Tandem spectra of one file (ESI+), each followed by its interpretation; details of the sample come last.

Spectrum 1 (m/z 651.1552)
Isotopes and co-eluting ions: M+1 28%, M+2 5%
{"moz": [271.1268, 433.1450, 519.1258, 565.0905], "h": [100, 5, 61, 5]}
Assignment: Composition C29H31O17+; not identified further. This scan alone may not settle the call. Some main peaks are unassigned, so the spectrum may be mixed. It comes off at 3077 s. CE 35.

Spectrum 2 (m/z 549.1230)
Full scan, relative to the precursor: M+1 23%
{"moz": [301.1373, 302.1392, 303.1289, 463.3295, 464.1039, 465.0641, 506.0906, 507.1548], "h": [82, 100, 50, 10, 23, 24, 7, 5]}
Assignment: Best ion formula, uncertain: C25H25O14+. This scan alone may not settle the call. Some main peaks are unassigned, so the spectrum may be mixed. It comes off at 3078 s. CE 35.

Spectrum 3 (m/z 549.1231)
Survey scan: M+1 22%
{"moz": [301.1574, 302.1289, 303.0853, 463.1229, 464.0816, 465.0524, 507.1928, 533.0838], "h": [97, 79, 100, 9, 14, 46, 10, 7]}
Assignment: Best ion formula, uncertain: C25H25O14+. This scan alone may not settle the call. Estimated probability 0.78. It comes off at 3079 s. CE 35.
Structure candidates for C25H24O14 [M+H]+, most likely first: COc1c(OC2OC(COC(=O)CC(=O)O)C(O)C(O)C2O)cc2oc(-c3ccc(O)cc3)cc(=O)c2c1O: 0.05 | COc1c(OC2OC(COC(=O)CC(=O)O)C(O)C(O)C2O)cc2occ(-c3ccc(O)cc3)c(=O)c2c1O: 0.04 | COc1ccc(-c2coc3cc(OC4OC(COC(=O)CC(=O)O)C(O)C(O)C4O)cc(O)c3c2=O)cc1O: 0.03 | not listed: 0.88
Assigned peaks: 463.1229 C22H23O11+ | 303.0853 C16H15O6+ | 302.1289 C21H18O2+•

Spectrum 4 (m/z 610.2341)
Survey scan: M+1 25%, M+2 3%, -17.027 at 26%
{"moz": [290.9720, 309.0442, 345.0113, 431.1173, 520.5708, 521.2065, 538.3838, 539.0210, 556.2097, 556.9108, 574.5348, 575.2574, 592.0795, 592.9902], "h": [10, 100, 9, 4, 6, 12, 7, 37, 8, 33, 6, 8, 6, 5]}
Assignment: Best ion formula, uncertain: C25H40NO16+. Estimated probability 0.50. It comes off at 3080 s. CE 35.
Assigned peaks: 521.2065 C19H37O16+ | 431.1173 C18H23O12+ | 309.0442 C10H13O11+

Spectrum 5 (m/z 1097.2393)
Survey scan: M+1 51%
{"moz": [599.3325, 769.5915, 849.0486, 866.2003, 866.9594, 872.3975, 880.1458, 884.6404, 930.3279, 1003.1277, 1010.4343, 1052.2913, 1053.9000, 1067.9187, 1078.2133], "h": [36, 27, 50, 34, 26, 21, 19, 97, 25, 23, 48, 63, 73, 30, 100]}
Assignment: Best ion formula, uncertain: C50H49O28+. This ion alone may not settle the call. Some main peaks are unassigned, so the spectrum may be mixed. It comes off at 3081 s. CE 35.

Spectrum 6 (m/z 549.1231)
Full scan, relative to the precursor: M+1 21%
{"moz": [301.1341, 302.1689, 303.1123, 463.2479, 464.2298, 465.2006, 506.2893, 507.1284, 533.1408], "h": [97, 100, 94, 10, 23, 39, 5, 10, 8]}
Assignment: Best ion formula, uncertain: C25H25O14+. This scan alone may not settle the call. Some main peaks are unassigned, so the spectrum may be mixed. It comes off at 3081 s. CE 35.

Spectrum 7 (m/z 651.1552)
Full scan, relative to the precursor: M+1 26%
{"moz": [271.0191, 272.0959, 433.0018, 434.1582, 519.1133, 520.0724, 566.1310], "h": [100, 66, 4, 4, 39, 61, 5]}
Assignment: Composition C29H31O17+; not identified further. This scan alone may not settle the call. Some main peaks are unassigned, so the spectrum may be mixed. It comes off at 3082 s. CE 35.

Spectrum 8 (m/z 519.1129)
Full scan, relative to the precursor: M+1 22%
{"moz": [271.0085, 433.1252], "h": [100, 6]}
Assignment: [M+H]+ of C24H22O13; probably O=C(O)CC(=O)OCC1OC(Oc2cc(O)c3c(=O)cc(-c4ccc(O)cc4)oc3c2)C(O)C(O)C1O or a near isomer. This scan alone may not settle the call. Estimated probability 0.78. It comes off at 3083 s. CE 35.
Assigned peaks: 271.0085 C10H7O9+

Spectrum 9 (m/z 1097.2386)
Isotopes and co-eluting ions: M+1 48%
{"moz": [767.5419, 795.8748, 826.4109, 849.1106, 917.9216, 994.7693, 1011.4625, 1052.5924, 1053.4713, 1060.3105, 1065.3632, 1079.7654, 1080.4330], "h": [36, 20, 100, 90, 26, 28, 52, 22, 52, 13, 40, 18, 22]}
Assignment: Best ion formula, uncertain: C50H49O28+. This ion alone may not settle the call. Some main peaks are unassigned, so the spectrum may be mixed. It comes off at 3083 s. CE 35.

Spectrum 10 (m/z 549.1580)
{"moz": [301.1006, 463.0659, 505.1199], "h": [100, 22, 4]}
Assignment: Formula candidates: C34H24F3N2S+ 0.27. The spectrum may be mixed. It comes off at 3083 s. CE 35.

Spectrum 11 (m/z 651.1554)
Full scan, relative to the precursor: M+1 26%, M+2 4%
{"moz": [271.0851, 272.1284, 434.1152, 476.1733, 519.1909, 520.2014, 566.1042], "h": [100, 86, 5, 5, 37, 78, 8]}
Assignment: Composition C29H31O17+; not identified further. This scan alone may not settle the call. Some main peaks are unassigned, so the spectrum may be mixed. It comes off at 3084 s. CE 35.

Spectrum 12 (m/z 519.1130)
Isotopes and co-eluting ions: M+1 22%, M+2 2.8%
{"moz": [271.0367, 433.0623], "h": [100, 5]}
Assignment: Composition C24H23O13+; not identified further. This scan alone may not settle the call. It comes off at 3085 s. CE 35.

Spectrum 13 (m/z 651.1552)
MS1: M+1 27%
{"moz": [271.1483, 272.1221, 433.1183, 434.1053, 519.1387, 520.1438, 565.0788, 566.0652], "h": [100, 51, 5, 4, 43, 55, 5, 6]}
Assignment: Composition C29H31O17+; not identified further. This scan alone may not settle the call. It comes off at 3085 s. CE 35.

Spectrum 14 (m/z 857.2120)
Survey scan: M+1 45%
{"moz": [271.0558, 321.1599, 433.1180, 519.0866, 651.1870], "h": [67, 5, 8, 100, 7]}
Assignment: Best ion formula, uncertain: C40H41O21+. This scan alone may not settle the call. It comes off at 3092 s. CE 35.

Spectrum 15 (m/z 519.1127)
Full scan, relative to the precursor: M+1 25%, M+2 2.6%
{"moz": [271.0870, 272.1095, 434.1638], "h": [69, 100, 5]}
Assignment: Composition C24H23O13+; not identified further. This scan alone may not settle the call. It comes off at 3092 s. CE 35.

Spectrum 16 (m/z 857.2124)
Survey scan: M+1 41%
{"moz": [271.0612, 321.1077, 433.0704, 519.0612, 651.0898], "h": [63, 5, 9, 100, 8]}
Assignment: Best ion formula, uncertain: C40H41O21+. This scan alone may not settle the call. Estimated probability 0.81. It comes off at 3093 s. CE 35.
Assigned peaks: 519.0612 C19H19O17+ | 271.0612 C15H11O5+

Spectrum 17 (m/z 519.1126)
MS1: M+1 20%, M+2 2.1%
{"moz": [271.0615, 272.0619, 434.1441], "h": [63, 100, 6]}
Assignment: Best ion formula, uncertain: C24H23O13+. Estimated probability 0.59. It comes off at 3094 s. CE 35.
Structure candidates, most likely first: Pelargonidin 3-O-(6-O-malonyl-glucoside), O=C(O)CC(=O)OCC1OC(Oc2cc3c(O)cc(O)cc3[o+]c2-c2ccc(O)cc2)C(O)C(O)C1O as [M]+: 0.22 | Malonylgenistin, O=C(O)CC(=O)OCC1OC(Oc2cc(O)c3c(=O)c(-c4ccc(O)cc4)coc3c2)C(O)C(O)C1O as [M+H]+: 0.07 | not listed: 0.71

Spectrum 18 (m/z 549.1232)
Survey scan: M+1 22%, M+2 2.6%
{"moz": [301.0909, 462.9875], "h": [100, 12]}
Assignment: [M+H]+ of C25H24O14; a weak lead is Chrysoeriol 7-O-(6''-malonyl-glucoside), COc1cc(-c2cc(=O)c3c(O)cc(OC4OC(COC(=O)CC(=O)O)C(O)C(O)C4O)cc3o2)ccc1O or something close to it. This scan alone may not settle the call. Estimated probability 0.67. It comes off at 3095 s. CE 35.
Structure candidates, most likely first: Peonidin 3-(6''-malonyl-glucoside), COc1cc(-c2[o+]c3cc(O)cc(O)c3cc2OC2OC(COC(=O)CC(=O)O)C(O)C(O)C2O)ccc1O as [M]+: 0.13 | Chrysoeriol 7-O-(6''-malonyl-glucoside), COc1cc(-c2cc(=O)c3c(O)cc(OC4OC(COC(=O)CC(=O)O)C(O)C(O)C4O)cc3o2)ccc1O as [M+H]+: 0.07 | Luteolin 4'-methyl ether 7-(6''-malonylglucoside), COc1ccc(-c2cc(=O)c3c(O)cc(OC4OC(COC(=O)CC(=O)O)C(O)C(O)C4O)cc3o2)cc1O as [M+H]+: 0.05 | not listed: 0.75
Assigned peaks: 301.0909 C13H17O8+

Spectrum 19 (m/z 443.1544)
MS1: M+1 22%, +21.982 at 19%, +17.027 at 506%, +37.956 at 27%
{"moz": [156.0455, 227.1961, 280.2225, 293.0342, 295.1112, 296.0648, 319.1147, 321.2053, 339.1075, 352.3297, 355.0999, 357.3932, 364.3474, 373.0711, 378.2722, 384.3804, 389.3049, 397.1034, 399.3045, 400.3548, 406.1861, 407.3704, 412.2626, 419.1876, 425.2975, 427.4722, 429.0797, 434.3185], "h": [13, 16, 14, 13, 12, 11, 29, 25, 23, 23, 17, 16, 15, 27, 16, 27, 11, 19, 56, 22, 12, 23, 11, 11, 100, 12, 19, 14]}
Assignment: Best ion formula, uncertain: C20H27O11+. This ion alone may not settle the call. Some main peaks are unassigned, so the spectrum may be mixed. It comes off at 3096 s. CE 35.

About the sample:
Listed for the study as a whole: Petroselinum crispum, blank sample
MS platform: LTQ-FT (Thermo Fisher Scientific)
Sample metadata: tissue: shoot; organism: Petroselinum crispum; treatment: greenhouse grown, 34S labeled; cultivar: Paramount
Title: LC-MS analysis of parsley
Repository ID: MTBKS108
